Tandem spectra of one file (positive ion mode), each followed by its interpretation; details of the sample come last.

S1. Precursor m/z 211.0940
m/z 149.0602  1000 <C9H9O2+ (*CCOC(=O)c1ccccc1)> / 105.0351  207 <C7H5O+ benzoyl> / 150.0648  162 / 99.0451  100 <C5H7O2+> / 149.0212  91 / 193.1934  90 / 150.0114  79 / 105.0013  70 / 175.1190  67 / 110.0665  65.
ID: [M+H]+ of C11H14O4, probably 2-(2-Hydroxyethoxy)ethyl benzoate, O=C(OCCOCCO)c1ccccc1. This scan alone may not settle the call. Confidence 0.76. Elutes at 164 s.
Possible structures for C11H14O4 [M+H]+ (probability): 2-(2-Hydroxyethoxy)ethyl benzoate, O=C(OCCOCCO)c1ccccc1 (0.76); something else (0.24)

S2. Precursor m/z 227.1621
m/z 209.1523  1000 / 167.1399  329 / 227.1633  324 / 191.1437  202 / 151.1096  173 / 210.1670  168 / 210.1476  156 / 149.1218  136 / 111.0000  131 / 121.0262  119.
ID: Best ion formula, uncertain: C13H23O3+. This scan alone may not settle the call. Elutes at 165 s.

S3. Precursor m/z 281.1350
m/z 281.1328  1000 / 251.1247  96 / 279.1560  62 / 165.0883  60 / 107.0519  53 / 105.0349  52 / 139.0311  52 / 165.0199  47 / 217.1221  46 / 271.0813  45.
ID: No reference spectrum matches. Formula: undetermined. Precursor loses CH2O to 251.1247, CH2O2 + H2O to 217.1221. Elutes at 165 s.

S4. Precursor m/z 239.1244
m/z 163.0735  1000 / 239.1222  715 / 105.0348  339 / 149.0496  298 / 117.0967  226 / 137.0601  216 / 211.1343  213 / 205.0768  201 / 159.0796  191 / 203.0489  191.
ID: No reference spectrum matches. Candidate ion formulas, none certain: C13H19O4+ (49% of fragment height). Elutes at 165 s.

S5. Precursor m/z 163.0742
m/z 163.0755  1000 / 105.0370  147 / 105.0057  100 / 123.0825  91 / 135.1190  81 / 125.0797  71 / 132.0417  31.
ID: Best ion formula, uncertain: C10H11O2+. This scan alone may not settle the call. Elutes at 167 s.

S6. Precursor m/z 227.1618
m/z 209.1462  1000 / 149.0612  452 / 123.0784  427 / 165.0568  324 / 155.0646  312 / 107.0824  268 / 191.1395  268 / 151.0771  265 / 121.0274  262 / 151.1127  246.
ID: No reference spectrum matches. Formula: undetermined. Precursor loses 2 H2O to 191.1395. Elutes at 167 s.

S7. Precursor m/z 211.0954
m/z 149.0600  1000 <C9H9O2+ (C2H6O2 lost)> / 211.0935  411 / 105.0339  231 <C7H5O+> / 150.0653  211 / 193.1183  194 / 180.1058  92 / 153.0966  87 / 124.0887  73 / 95.0430  71 / 123.0499  70.
ID: [M+H]+ of C11H14O4; best candidate, uncertain: 2-(2-Hydroxyethoxy)ethyl benzoate, O=C(OCCOCCO)c1ccccc1. Confidence 0.58. Elutes at 169 s.
Possible structures for C11H14O4 [M+H]+ (probability): 2-(2-Hydroxyethoxy)ethyl benzoate, O=C(OCCOCCO)c1ccccc1 (0.58); something else (0.42)

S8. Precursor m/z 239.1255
m/z 163.0751  1000 <C10H11O2+ (C3H8O2 lost)> / 239.1284  278 <C13H19O4+ (precursor)> / 117.0885  232 / 223.0919  129 / 198.9796  111 / 109.0644  109 <C7H9O+> / 199.0614  102 / 105.0366  100 / 161.0818  98 <C7H13O4+ (C6H6 lost)> / 104.8953  94.
ID: Likely formula C13H18O4 ([M+H]+, ion C13H19O4+). This scan alone may not settle the call. Confidence 0.92. Elutes at 169 s.
Possible structures for C13H18O4 [M+H]+ (probability): 1-(2-hydroxypropoxy)propan-2-yl benzoate, CC(O)COCC(C)OC(=O)c1ccccc1 (0.30); 3-(3-hydroxypropoxy)propyl benzoate, O=C(OCCCOCCCO)c1ccccc1 (0.11); 2-(2-hydroxypropoxy)propyl benzoate, CC(O)COC(C)COC(=O)c1ccccc1 (0.05); 1-(1-hydroxypropan-2-yloxy)propan-2-yl benzoate, CC(CO)OCC(C)OC(=O)c1ccccc1 (0.05); 2-(1-hydroxypropan-2-yloxy)propyl benzoate, CC(CO)OC(C)COC(=O)c1ccccc1 (0.03); something else (0.46)

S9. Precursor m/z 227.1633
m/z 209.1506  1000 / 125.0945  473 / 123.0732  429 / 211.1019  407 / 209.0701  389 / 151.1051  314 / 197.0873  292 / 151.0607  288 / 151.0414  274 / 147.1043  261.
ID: Best ion formula, uncertain: C13H23O3+. This scan alone may not settle the call. Some main peaks are unassigned, so the spectrum may be mixed. Elutes at 170 s.

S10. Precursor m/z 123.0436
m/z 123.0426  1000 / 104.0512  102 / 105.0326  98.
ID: Composition C7H7O2+; not identified further. This scan alone may not settle the call. Elutes at 171 s.

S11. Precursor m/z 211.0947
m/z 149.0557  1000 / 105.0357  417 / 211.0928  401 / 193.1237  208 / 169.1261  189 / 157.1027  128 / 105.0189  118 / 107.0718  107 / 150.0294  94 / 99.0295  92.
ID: Composition C11H15O4+; not identified further. This scan alone may not settle the call. Some main peaks are unassigned, so the spectrum may be mixed. Elutes at 171 s.

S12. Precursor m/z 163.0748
m/z 163.0749  1000 <C10H11O2+ (precursor)> / 105.0334  243 <C7H5O+ (C3H6O lost)> / 105.0074  68 / 119.0912  40.
ID: Likely formula C10H10O2 ([M+H]+, ion C10H11O2+). Confidence 0.79. Elutes at 171 s.
Possible structures for C10H10O2 [M+H]+ (probability): Allyl benzoate, C=CCOC(=O)c1ccccc1 (0.25); Benzoylacetone, CC(=O)CC(=O)c1ccccc1 (0.11); 1-(7-methoxycyclohepta-1,3,4,6-tetraen-1-yl)ethanone, COC1=CC=C=CC=C1C(C)=O (0.07); something else (0.57)

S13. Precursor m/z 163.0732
m/z 163.0735  1000 <C10H11O2+ (precursor)> / 105.0350  225 <C7H5O+ (C3H6O lost)> / 89.0605  117 / 97.9874  95 / 97.0662  71 <C6H9O+ (C4H2O lost)>.
ID: Best ion formula, uncertain: C10H11O2+. This scan alone may not settle the call. Confidence 0.89. Elutes at 173 s.
Possible structures (probability): Allyl benzoate, C=CCOC(=O)c1ccccc1 as [M+H]+ (0.20); Benzoylacetone, CC(=O)CC(=O)c1ccccc1 as [M+H]+ (0.10); 3-hydroxypropyl benzoate, O=C(OCCCO)c1ccccc1 as [M+H-H2O]+ (0.09); cyclopropyl benzoate, O=C(OC1CC1)c1ccccc1 as [M+H]+ (0.03); something else (0.58)

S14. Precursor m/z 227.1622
m/z 227.1630  1000 <C13H23O3+ (precursor)> / 209.1528  961 <C13H21O2+ (H2O lost)> / 127.1107  742 <C8H15O+> / 109.1038  225 / 169.1230  205 <C10H17O2+ (C3H6O lost)> / 191.1411  175 <C13H19O+ (2 H2O lost)> / 167.1393  138 / 210.1508  132 / 151.1147  132 / 121.0983  95.
ID: Best ion formula, uncertain: C13H23O3+. Confidence 0.54. Elutes at 175 s.

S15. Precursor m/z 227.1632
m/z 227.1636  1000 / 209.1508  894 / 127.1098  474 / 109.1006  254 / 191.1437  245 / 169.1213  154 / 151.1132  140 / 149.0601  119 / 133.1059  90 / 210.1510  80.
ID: Likely formula C13H22O3 ([M+H]+, ion C13H23O3+). Elutes at 176 s.

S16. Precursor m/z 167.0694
m/z 105.0317  1000 <C7H5O+ (C2H6O2 lost)> / 167.0719  292 <C9H11O3+ (precursor)> / 162.0118  110 / 123.0389  80 / 143.9938  77 / 84.9590  62 / 145.0222  56 / 139.0090  49 / 102.9688  43 / 125.9650  38.
ID: [M+H]+ of C9H10O3; best candidate, uncertain: 2-Hydroxyethyl benzoate, O=C(OCCO)c1ccccc1. This scan alone may not settle the call. Confidence 0.66. Elutes at 179 s.
Possible structures for C9H10O3 [M+H]+ (probability): 2-Hydroxyethyl benzoate, O=C(OCCO)c1ccccc1 (0.66); something else (0.34)

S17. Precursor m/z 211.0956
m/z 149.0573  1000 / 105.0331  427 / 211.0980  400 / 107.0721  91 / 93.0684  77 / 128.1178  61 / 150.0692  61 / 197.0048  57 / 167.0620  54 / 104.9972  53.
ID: Composition C11H15O4+; not identified further. This scan alone may not settle the call. Some main peaks are unassigned, so the spectrum may be mixed. Elutes at 181 s.

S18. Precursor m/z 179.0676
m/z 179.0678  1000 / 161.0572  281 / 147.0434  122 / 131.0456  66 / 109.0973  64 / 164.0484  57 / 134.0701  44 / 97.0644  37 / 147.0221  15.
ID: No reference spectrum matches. Candidate ion formulas, none certain: C8H12NaO3+ (71% of fragment height). Precursor loses H2O to 161.0572, CH4O to 147.0434. Elutes at 181 s.

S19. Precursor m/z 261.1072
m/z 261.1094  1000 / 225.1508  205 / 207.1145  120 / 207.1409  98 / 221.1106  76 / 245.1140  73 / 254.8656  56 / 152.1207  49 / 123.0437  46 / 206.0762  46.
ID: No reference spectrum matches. Formula: undetermined. Elutes at 184 s.

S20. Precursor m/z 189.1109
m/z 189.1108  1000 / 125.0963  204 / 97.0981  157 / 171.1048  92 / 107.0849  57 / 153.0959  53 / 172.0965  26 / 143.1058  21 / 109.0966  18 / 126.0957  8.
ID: Composition C9H17O4+; not identified further. This scan alone may not settle the call. Elutes at 185 s.

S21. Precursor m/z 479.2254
m/z 107.0484  1000 <C7H7O+> / 281.1477  713 / 187.1085  478 / 299.1628  419 <C19H23O3+> / 317.1762  300 <C19H25O4+> / 282.1509  233 / 323.1605  138 / 300.1686  121 / 147.0790  106 <C10H11O+> / 108.0522  105.
ID: Tentatively OCC1OC(OC(CCc2ccc(O)cc2)CC(O)CCc2ccc(O)cc2)C(O)C(O)C1O or a related isomer (C25H34O9, [M+H]+). Confidence 0.51. Elutes at 189 s.
Possible structures for C25H34O9 [M+H]+ (probability): OCC1OC(OC(CCc2ccc(O)cc2)CC(O)CCc2ccc(O)cc2)C(O)C(O)C1O (0.32); OCC1OC(OC(CCc2ccc(O)cc2)C(O)CCCc2ccc(O)cc2)C(O)C(O)C1O (0.04); something else (0.64)

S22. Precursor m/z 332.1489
m/z 149.0597  1000 <C9H9O2+> / 151.0827  162 / 105.0337  111 <C7H5O+> / 149.0145  106 / 313.1819  94 / 107.0529  76 / 161.1281  74 / 172.1330  74 / 151.0995  73 / 141.0842  58.
ID: Best ion formula, uncertain: C18H22NO5+. Confidence 0.59. Elutes at 189 s.

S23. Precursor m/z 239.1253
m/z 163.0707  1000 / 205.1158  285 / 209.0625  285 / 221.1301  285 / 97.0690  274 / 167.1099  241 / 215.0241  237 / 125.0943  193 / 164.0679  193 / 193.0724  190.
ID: Composition C13H19O4+; not identified further. This scan alone may not settle the call. Some main peaks are unassigned, so the spectrum may be mixed. Elutes at 191 s.

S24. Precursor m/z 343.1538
m/z 163.0751  1000 <C10H11O2+> / 105.0352  221 <C7H5O+> / 164.0755  152 / 169.0512  79 <C8H9O4+> / 289.1875  66 / 341.1593  43 / 155.0788  42 / 163.0296  40 / 181.0508  39 / 282.0996  39.
ID: [M+H]+ of C20H22O5; best candidate, uncertain: Di(propylene glycol) dibenzoate, CC(COCC(C)OC(=O)c1ccccc1)OC(=O)c1ccccc1. This scan alone may not settle the call. Confidence 0.56. Elutes at 192 s.
Possible structures for C20H22O5 [M+H]+ (probability): Di(propylene glycol) dibenzoate, CC(COCC(C)OC(=O)c1ccccc1)OC(=O)c1ccccc1 (0.56); 2-(2-benzoyloxypropoxy)propyl benzoate, CC(COC(=O)c1ccccc1)OCC(C)OC(=O)c1ccccc1 (0.07); 3-(3-benzoyloxypropoxy)propyl benzoate, O=C(OCCCOCCCOC(=O)c1ccccc1)c1ccccc1 (0.06); something else (0.31)

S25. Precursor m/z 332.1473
m/z 149.0600  1000 <C9H9O2+> / 150.0621  342 / 315.1163  98 / 150.0356  93 / 216.0637  82 <C12H10NO3+> / 133.0673  70 / 246.0732  62 <C13H12NO4+ (C5H10O lost)> / 105.0347  61 <C7H5O+> / 249.1333  60 / 209.1145  59.
ID: Best ion formula, uncertain: C18H22NO5+. Confidence 0.58. Elutes at 193 s.

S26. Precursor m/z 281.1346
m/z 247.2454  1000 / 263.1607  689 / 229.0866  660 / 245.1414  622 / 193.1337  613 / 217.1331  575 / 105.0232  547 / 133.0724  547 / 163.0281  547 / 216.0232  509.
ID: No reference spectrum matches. Formula: undetermined. Elutes at 194 s.

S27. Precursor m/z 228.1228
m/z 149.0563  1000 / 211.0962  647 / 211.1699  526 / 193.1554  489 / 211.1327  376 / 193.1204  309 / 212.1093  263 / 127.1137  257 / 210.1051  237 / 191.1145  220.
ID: Composition C11H18NO4+; not identified further. This scan alone may not settle the call. Some main peaks are unassigned, so the spectrum may be mixed. Elutes at 200 s.

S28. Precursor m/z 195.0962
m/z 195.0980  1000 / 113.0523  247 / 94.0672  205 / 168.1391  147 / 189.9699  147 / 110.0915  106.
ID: Best ion formula, uncertain: C9H16NaO3+. This ion alone may not settle the call. Elutes at 202 s.

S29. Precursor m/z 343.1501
m/z 163.0761  1000 <C10H11O2+> / 105.0327  138 <C7H5O+> / 164.0777  130 / 181.0468  79 / 222.0735  65 / 341.1355  55 / 137.0635  51 / 157.1245  48 / 296.0575  45 / 181.0224  45.
ID: [M+H]+ of C20H22O5; probably Di(propylene glycol) dibenzoate, CC(COCC(C)OC(=O)c1ccccc1)OC(=O)c1ccccc1 or a near isomer. Confidence 0.74. Elutes at 202 s.
Possible structures for C20H22O5 [M+H]+ (probability): Di(propylene glycol) dibenzoate, CC(COCC(C)OC(=O)c1ccccc1)OC(=O)c1ccccc1 (0.43); 2-(2-benzoyloxypropoxy)propyl benzoate, CC(COC(=O)c1ccccc1)OCC(C)OC(=O)c1ccccc1 (0.04); something else (0.53)

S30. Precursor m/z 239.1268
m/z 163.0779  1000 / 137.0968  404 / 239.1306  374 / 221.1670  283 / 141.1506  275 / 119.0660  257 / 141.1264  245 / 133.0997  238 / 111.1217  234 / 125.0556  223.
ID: Composition C13H19O4+; not identified further. This scan alone may not settle the call. Some main peaks are unassigned, so the spectrum may be mixed. Elutes at 202 s.

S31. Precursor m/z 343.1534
m/z 163.0739  1000 <C10H11O2+> / 105.0326  162 <C7H5O+> / 164.0791  105 / 163.0246  59 / 268.0756  44 / 325.1339  36 / 341.1870  34 / 141.0861  33 / 164.0184  33 / 323.1566  33.
ID: [M+H]+ of C20H22O5; best candidate, uncertain: Di(propylene glycol) dibenzoate, CC(COCC(C)OC(=O)c1ccccc1)OC(=O)c1ccccc1. This scan alone may not settle the call. Confidence 0.58. Elutes at 203 s.
Possible structures for C20H22O5 [M+H]+ (probability): Di(propylene glycol) dibenzoate, CC(COCC(C)OC(=O)c1ccccc1)OC(=O)c1ccccc1 (0.58); 2-(2-benzoyloxypropoxy)propyl benzoate, CC(COC(=O)c1ccccc1)OCC(C)OC(=O)c1ccccc1 (0.06); something else (0.36)

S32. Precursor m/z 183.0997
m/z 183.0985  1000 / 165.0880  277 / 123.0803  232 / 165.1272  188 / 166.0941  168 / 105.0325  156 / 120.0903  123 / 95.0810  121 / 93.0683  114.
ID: Composition C6H11N6O+; not identified further. This scan alone may not settle the call. Elutes at 204 s.

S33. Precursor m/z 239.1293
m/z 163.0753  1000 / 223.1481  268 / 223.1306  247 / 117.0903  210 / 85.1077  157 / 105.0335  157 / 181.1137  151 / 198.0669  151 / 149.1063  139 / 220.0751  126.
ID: Best ion formula, uncertain: C13H19O4+. This scan alone may not settle the call. Elutes at 204 s.

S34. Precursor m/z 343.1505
m/z 163.0754  1000 <C10H11O2+> / 164.0766  188 / 105.0334  151 <C7H5O+> / 165.0816  55 / 341.1365  51 / 177.1324  47 / 152.0773  43 / 327.1237  40 <C19H19O5+ (CH4 lost)> / 149.0556  38 / 99.0377  37.
ID: Tentatively Di(propylene glycol) dibenzoate, CC(COCC(C)OC(=O)c1ccccc1)OC(=O)c1ccccc1 or a related isomer (C20H22O5, [M+H]+). This scan alone may not settle the call. Confidence 0.69. Elutes at 204 s.
Possible structures for C20H22O5 [M+H]+ (probability): Di(propylene glycol) dibenzoate, CC(COCC(C)OC(=O)c1ccccc1)OC(=O)c1ccccc1 (0.40); 2-(2-benzoyloxypropoxy)propyl benzoate, CC(COC(=O)c1ccccc1)OCC(C)OC(=O)c1ccccc1 (0.03); something else (0.57)

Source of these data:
Source given for the study: environmental samples
Acquired on: maXis
Method: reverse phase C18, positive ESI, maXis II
Material: soil swab near human cadaver
Setting: temperate forest facility
Treatment: cadaver decomposition
Title: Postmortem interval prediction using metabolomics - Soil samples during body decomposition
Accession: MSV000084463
